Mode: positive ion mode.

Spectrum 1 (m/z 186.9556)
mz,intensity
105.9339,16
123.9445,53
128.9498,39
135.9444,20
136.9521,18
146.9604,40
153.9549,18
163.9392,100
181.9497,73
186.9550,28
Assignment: Likely inorganic or metal-containing ion. tR 14.1 min.

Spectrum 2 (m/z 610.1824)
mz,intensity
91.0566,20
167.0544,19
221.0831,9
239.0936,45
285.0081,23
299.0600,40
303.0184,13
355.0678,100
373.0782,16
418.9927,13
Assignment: Likely siloxane background ion. tR 13.7 min.

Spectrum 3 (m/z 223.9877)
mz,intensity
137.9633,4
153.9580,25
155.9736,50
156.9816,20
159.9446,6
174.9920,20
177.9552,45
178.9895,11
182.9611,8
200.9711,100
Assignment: Likely inorganic or metal-containing ion. tR 14.0 min.

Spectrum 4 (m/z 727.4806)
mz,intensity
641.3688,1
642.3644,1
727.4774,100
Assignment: Tentative composition C45H69NaO4P+. Another ion of the same compound would help confirm this. tR 13.9 min.
Peak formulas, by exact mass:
727.4774: C45H69NaO4P+ (precursor)
641.3688: C39H55NaO4P+ loss of C6H14

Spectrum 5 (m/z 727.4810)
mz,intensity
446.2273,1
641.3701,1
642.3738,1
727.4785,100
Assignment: Tentative composition C45H69NaO4P+. Another ion of the same compound would help confirm this. tR 13.9 min.

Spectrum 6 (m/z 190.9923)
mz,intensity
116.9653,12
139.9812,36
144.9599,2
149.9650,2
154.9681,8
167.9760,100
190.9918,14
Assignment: Likely inorganic or metal-containing ion. tR 14.2 min.

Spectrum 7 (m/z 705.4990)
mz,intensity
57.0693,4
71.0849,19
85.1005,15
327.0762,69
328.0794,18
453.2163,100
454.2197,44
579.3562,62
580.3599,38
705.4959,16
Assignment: Tentative composition C45H70O4P+. tR 13.7 min.
Chance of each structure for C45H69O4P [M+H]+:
tris(2-nonylphenyl) phosphate, CCCCCCCCCc1ccccc1OP(=O)(Oc1ccccc1CCCCCCCCC)Oc1ccccc1CCCCCCCCC (0.09)
tris[2-(7-methyloctyl)phenyl] phosphate, CC(C)CCCCCCc1ccccc1OP(=O)(Oc1ccccc1CCCCCCC(C)C)Oc1ccccc1CCCCCCC(C)C (0.07)
tris(4-nonylphenyl) phosphate, CCCCCCCCCc1ccc(OP(=O)(Oc2ccc(CCCCCCCCC)cc2)Oc2ccc(CCCCCCCCC)cc2)cc1 (0.07)
CCCCCCC(C)(C)c1ccc(OP(=O)(Oc2ccc(C(C)(C)CCCCCC)cc2)Oc2ccc(C(C)(C)CCCCCC)cc2)cc1 (in silico) (0.04)
other (0.73)
Peak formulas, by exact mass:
705.4959: C45H70O4P+ (precursor)
579.3562: C36H52O4P+ loss of C9H18
453.2163: C27H34O4P+
327.0762: C18H16O4P+
85.1005: C6H13+
71.0849: C5H11+
57.0693: C4H9+

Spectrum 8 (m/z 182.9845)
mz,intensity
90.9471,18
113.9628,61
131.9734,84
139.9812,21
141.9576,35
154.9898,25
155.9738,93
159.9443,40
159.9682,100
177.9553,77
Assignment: Likely inorganic or metal-containing ion. tR 14.2 min.

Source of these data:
Source given for the study: environmental samples
Mass spectrometer: LTQ Orbitrap Elite
Study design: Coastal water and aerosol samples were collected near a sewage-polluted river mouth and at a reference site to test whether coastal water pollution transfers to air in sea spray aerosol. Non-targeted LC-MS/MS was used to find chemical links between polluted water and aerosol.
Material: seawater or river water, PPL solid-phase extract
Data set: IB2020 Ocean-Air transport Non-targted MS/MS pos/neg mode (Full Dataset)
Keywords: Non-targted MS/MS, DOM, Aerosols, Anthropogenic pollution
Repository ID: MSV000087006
